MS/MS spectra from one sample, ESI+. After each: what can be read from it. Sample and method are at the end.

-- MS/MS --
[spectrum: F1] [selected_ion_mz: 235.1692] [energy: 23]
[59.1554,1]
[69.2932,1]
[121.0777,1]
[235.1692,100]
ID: The ion is C15H23O2+. A better scan would help confirm this. RT 14.8 min.

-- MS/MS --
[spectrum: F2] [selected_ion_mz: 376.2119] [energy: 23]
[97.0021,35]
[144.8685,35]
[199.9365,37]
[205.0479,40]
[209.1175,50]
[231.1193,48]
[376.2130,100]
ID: Ion formula probably C21H30NO5+. A better scan would help confirm this. RT 14.9 min.

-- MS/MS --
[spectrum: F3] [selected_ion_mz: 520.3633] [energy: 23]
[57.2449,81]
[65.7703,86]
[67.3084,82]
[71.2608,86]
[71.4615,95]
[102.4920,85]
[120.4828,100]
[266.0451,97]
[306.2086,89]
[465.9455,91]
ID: Ion formula probably C30H50NO6+. Much of the strong signal is not assigned to this ion. RT 14.9 min.

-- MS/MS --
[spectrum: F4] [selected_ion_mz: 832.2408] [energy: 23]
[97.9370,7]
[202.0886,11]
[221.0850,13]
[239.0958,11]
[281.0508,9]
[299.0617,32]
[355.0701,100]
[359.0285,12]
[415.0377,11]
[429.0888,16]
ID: Likely siloxane background ion. Confidence 0.95. RT 14.9 min.

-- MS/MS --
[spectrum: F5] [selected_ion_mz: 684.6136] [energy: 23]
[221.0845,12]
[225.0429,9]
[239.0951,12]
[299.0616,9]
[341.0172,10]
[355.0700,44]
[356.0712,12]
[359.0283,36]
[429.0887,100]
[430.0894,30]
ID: Likely siloxane background ion. Confidence 0.95. The spectrum may be mixed. RT 14.9 min.

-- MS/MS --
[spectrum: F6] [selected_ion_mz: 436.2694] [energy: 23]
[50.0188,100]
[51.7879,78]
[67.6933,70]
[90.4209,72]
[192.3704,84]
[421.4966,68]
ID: Ion formula probably C24H38NO6+. A better scan would help confirm this. Much of the strong signal is not assigned to this ion. RT 14.9 min.

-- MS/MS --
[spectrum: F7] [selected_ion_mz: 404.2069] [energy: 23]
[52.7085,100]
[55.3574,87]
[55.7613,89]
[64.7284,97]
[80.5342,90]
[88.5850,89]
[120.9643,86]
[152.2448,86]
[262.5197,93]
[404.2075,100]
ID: Ion formula probably C22H30NO6+. A better scan would help confirm this. Much of the strong signal is not assigned to this ion. RT 14.9 min.

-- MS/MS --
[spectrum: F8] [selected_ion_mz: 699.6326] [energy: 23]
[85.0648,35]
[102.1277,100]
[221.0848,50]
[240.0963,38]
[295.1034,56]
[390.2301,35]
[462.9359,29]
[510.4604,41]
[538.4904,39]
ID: The ion is C42H84NO6+. What was isolated is the M+1 isotope of that ion. RT 14.9 min.

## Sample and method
Source: Homo sapiens
Mass spectrometer: Thermo Orbitrap Exploris 240
Material: cultured fibroblast cells
Time: 48 hours post infection
Strain: HFF-hTERT fibroblasts
Treatment: HCMV infection (TB40/E-GFP)
Study: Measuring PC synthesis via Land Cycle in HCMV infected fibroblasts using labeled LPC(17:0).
